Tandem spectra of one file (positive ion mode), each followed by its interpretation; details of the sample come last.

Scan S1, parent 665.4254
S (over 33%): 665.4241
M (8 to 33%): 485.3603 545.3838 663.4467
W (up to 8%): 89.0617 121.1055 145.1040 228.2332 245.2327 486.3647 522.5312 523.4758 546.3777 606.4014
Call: No formula scored well. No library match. RT = 6.7 min

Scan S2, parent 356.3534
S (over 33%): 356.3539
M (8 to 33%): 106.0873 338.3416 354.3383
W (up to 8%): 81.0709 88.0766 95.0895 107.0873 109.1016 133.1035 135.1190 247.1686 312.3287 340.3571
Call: The ion is C22H46NO2+. RT = 6.5 min

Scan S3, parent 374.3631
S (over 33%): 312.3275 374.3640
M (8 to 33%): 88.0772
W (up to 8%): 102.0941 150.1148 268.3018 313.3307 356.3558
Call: [M+H]+ of C22H47NO3; a weak lead is 2-[hexadecyl-[2-(2-hydroxyethoxy)ethyl]amino]ethanol, CCCCCCCCCCCCCCCCN(CCO)CCOCCO or something close to it. Likely class: Organonitrogen compounds. A better scan would help confirm this. RT = 6.0 min.
Peaks:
  374.3640 precursor
  356.3558 C22H46NO2+ loss of H2O
  312.3275 C20H42NO+ loss of C2H6O2
  268.3018 C18H38N+ loss of C4H10O3
Possible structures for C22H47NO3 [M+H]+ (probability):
  2-[hexadecyl-[2-(2-hydroxyethoxy)ethyl]amino]ethanol, CCCCCCCCCCCCCCCCN(CCO)CCOCCO (66%)
  something else (34%)

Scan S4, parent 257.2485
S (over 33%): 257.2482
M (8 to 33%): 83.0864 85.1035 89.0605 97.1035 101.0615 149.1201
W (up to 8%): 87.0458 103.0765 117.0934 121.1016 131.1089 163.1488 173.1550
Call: The ion is C16H33O2+. RT = 6.7 min

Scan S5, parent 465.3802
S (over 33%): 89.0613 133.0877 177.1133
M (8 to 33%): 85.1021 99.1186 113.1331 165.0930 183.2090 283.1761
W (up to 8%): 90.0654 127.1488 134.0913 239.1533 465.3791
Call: Small ions: 127.1488 C9H19+, 113.1331 C8H17+, 85.1021 C6H13+. No formula scored well. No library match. RT = 5.6 min

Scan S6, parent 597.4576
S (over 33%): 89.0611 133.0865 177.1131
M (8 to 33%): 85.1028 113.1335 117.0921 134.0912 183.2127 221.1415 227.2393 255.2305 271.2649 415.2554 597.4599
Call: C31H65O10+; most likely C31H64O10 as [M+H]+. No structure assigned. RT = 5.5 min.
Peaks:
  597.4599 precursor
  415.2554 C18H39O10+ loss of C13H26
  271.2649 C17H35O2+
  227.2393 C15H31O+
  183.2127 C13H27+
  177.1131 C8H17O4+
  133.0865 C6H13O3+
  117.0921 C6H13O2+
  113.1335 C8H17+
  89.0611 C4H9O2+
Possible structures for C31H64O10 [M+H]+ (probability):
  CCCCCCCCCCCCCOCCOCCOCCOCCOCCOCCOCCOCCOCCO (32%)
  CC(C)CCCCCCCCCCOCCOCCOCCOCCOCCOCCOCCOCCOCCO (5%)
  CCCCCCCCCCC(C)COCCOCCOCCOCCOCCOCCOCCOCCOCCO (4%)
  something else (59%)

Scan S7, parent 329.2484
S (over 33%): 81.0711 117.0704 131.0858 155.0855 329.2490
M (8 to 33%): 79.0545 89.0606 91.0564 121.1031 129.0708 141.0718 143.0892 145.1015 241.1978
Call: The ion is C22H33O2+. RT = 5.6 min

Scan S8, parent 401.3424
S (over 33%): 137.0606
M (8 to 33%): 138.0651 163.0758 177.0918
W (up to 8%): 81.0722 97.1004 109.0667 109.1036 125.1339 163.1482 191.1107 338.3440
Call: The ion is C27H45O2+. A better scan would help confirm this. RT = 6.6 min.
Peaks:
  177.0918 C11H13O2+
  163.1482 C12H19+
  163.0758 C10H11O2+
  137.0606 C8H9O2+
  125.1339 C9H17+
Possible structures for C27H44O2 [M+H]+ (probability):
  CC(=CCCC1(C)CCc2cc(O)cc(C)c2O1)CCCC(C)CCCC(C)C (30%)
  something else (70%)

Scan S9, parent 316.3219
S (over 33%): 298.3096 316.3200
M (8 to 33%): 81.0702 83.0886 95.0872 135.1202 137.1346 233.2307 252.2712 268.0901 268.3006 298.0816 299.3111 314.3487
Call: Small ions: 81.0702 C6H9+. No formula scored well. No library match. RT = 6.6 min

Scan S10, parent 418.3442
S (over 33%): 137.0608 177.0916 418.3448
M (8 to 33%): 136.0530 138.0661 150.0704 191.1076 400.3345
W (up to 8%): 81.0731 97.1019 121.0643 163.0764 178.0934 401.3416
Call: Precursor loses H2O to 400.3345. Ranked ion formulas (unconfirmed): C25H44N3O2+ 0.87; C23H49NO3P+ 0.11. Top candidate: [M+H]+ of C25H43N3O2. If C25H44N3O2+: peaks explained: 400.3345 C25H42N3O+, 191.1076 C12H15O2+, 177.0916 C11H13O2+, 163.0764 C10H11O2+, 137.0608 C8H9O2+, 97.1019 C7H13+. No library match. RT = 6.7 min

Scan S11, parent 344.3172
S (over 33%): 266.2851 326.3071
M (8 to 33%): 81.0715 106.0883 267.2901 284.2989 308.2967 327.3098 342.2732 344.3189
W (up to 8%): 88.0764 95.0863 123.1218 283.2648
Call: Precursor loses H2O to 326.3071, 2 H2O to 308.2967. Ranked ion formulas (unconfirmed): C20H42NO3+ 0.87. Top candidate: [M+H]+ of C20H41NO3. If C20H42NO3+: assigned ions: 326.3071 C20H40NO2+, 308.2967 C20H38NO+, 283.2648 C18H35O2+, 266.2851 C18H36N+, 95.0863 C7H11+, 88.0764 C4H10NO+. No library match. RT = 5.4 min

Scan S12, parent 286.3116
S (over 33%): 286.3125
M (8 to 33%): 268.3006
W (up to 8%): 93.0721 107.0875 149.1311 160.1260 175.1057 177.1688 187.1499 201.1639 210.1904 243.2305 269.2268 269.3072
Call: Likely the lipid SPB 18:0;O (C18H39NO, [M+H]+). RT = 6.3 min

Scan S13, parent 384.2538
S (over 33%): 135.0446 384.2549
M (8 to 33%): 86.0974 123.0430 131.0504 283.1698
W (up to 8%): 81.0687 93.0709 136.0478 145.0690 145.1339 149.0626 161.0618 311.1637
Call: Small ions: 93.0709 C7H9+, 86.0974 C5H12N+. Often a marker: 86.0974 (leucine or isoleucine immonium); isomers are possible. No formula scored well. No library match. RT = 5.7 min

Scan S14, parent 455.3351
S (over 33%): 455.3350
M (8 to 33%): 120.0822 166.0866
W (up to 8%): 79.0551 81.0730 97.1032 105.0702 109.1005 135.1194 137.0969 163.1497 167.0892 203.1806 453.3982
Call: Small ions: 120.0822 C8H10N+, 105.0702 C8H9+, 79.0551 C6H7+. Often a marker: 120.0822 (phenylalanine immonium); isomers are possible. No formula scored well. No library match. RT = 6.5 min

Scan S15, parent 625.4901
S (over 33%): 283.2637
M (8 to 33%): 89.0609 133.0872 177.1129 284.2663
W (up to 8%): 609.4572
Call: [M+H]+ of C33H68O10; a weak lead is CCCCCCCCCCCCCCCOCCOCCOCCOCCOCCOCCOCCOCCOCCO or something close to it. RT = 6.2 min.
Peaks:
  609.4572 C32H65O10+ loss of CH4
  283.2637 C18H35O2+
  177.1129 C8H17O4+
  133.0872 C6H13O3+
  89.0609 C4H9O2+
Possible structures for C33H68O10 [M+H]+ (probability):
  CCCCCCCCCCCCCCCOCCOCCOCCOCCOCCOCCOCCOCCOCCO (56%)
  something else (44%)

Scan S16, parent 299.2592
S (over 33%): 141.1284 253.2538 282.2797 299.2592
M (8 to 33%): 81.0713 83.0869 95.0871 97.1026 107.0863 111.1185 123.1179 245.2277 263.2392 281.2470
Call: C18H35O3+; most likely C18H34O3 as [M+H]+. No structure assigned. RT = 5.4 min.
Peaks:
  299.2592 precursor
  263.2392 C18H31O+ loss of 2 H2O
  253.2538 C17H33O+ loss of CH2O2
  245.2277 C18H29+ loss of 3 H2O
  141.1284 C9H17O+ loss of C9H18O2
  123.1179 C9H15+ loss of C9H20O3
  107.0863 C8H11+ loss of C10H24O3
  97.1026 C7H13+
  83.0869 C6H11+
  81.0713 C6H9+
Possible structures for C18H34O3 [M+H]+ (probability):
  FA 18:1+1O, CCCCCCCCC1OC1CCCCCCCC(=O)O (8%)
  10-Oxooctadecanoic acid, CCCCCCCCC(=O)CCCCCCCCC(=O)O (5%)
  something else (87%)

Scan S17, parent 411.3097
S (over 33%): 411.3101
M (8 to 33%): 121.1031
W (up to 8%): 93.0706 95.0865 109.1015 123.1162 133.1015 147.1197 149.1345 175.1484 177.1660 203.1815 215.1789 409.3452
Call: Small ions: 133.1015 C10H13+, 109.1015 C8H13+, 95.0865 C7H11+, 93.0706 C7H9+. No formula scored well. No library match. RT = 6.5 min

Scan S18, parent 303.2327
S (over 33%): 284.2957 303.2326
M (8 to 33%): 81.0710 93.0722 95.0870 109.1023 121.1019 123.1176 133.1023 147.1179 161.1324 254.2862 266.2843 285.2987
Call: The ion is C20H31O2+. RT = 5.8 min

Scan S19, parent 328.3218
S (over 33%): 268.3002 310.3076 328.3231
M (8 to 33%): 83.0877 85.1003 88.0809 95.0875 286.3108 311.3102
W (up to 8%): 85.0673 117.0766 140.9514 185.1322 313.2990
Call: The ion is C20H42NO2+. RT = 6.4 min

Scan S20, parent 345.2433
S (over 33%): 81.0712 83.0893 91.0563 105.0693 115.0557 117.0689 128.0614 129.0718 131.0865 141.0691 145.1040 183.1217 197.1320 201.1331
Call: Ion formula probably C22H33O3+. RT = 5.7 min

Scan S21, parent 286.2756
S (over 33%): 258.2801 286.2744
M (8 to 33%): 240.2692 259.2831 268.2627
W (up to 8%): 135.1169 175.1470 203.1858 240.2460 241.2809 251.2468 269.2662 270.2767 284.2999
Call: C17H36NO2+; most likely C17H35NO2 as [M+H]+. No structure assigned. RT = 5.4 min.
Peaks:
  286.2744 precursor
  258.2801 C16H36NO+ loss of CO
  240.2692 C16H34N+ loss of CH2O2
  135.1169 C10H15+ loss of C7H21NO2

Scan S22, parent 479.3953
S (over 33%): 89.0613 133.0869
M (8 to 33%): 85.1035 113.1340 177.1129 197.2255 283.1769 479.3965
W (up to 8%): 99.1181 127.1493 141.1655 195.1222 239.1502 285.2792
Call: C26H55O7+; most likely C26H54O7 as [M+H]+. No structure assigned. RT = 6.0 min

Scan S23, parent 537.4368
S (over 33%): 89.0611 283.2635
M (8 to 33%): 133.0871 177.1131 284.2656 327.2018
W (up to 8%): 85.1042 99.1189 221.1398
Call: Ranked ion formulas (unconfirmed): C29H61O8+ 0.63. Top candidate: [M+H]+ of C29H60O8. If C29H61O8+: fragments: 327.2018 C14H31O8+, 283.2635 C18H35O2+. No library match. RT = 6.3 min

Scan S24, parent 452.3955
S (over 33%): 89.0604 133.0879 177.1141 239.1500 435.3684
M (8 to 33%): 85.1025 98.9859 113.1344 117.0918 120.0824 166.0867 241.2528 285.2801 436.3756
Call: C24H54NO6+; most likely C24H50O6 as [M+NH4]+. No structure assigned. Likely class: Organooxygen compounds. RT = 6.0 min.
Peaks:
  435.3684 C24H51O6+ loss of NH3
  241.2528 C16H33O+
  239.1500 C10H23O6+
  117.0918 C6H13O2+
  85.1025 C6H13+
Possible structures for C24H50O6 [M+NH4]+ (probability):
  CCCCCCCCCCCCCCOCCOCCOCCOCCOCCO (38%)
  CCCCCCCCOCCOCCOCCOCCOCCOCCCCCC (10%)
  something else (52%)

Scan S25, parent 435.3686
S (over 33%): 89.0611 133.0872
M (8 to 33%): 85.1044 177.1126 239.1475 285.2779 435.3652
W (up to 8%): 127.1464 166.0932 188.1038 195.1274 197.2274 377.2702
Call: Ion formula probably C24H51O6+. Another ion of the same compound would help confirm this. RT = 6.0 min.
Peaks:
  197.2274 C14H29+

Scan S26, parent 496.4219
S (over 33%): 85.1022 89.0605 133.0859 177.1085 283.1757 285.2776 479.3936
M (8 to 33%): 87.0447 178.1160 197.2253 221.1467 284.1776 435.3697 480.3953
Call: C26H58NO7+; most likely C26H54O7 as [M+NH4]+. No structure assigned. RT = 6.0 min.
Peaks:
  435.3697 C24H51O6+ loss of C2H7NO
  283.1757 C12H27O7+
  87.0447 C4H7O2+
  85.1022 C6H13+
Possible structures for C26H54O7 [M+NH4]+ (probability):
  3,6,9,12,15,18-Hexaoxadotriacontan-1-ol, CCCCCCCCCCCCCCOCCOCCOCCOCCOCCOCCO (38%)
  something else (62%)

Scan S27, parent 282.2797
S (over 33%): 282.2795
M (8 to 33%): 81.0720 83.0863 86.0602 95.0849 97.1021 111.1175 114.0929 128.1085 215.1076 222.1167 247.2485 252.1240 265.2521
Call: Ion formula probably C18H36NO+. RT = 6.2 min

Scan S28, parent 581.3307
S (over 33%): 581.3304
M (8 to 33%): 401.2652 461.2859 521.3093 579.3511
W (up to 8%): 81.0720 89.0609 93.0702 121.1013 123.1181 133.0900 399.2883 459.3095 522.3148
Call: Ion formula probably C29H50NaO10+. RT = 5.3 min

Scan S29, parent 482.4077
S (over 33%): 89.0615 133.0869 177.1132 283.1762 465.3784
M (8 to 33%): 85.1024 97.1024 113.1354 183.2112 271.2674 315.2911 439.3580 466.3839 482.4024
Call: Small ions: 133.0869 C6H13O3+, 97.1024 C7H13+, 85.1024 C6H13+. Often a marker: 133.0869 (polyethylene glycol unit); isomers are possible. No formula scored well. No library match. RT = 5.6 min

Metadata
Species: Homo sapiens
MS platform: maXis
Preparation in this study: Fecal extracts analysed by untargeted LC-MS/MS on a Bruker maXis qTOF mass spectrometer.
Method: maXis qTOF LC-MS/MS
Material: feces
Plant types per week: fewer than 5
Data set: Feature-Based Molecular Networking Workshop - American Gut subset with metadata for plant consumption
MassIVE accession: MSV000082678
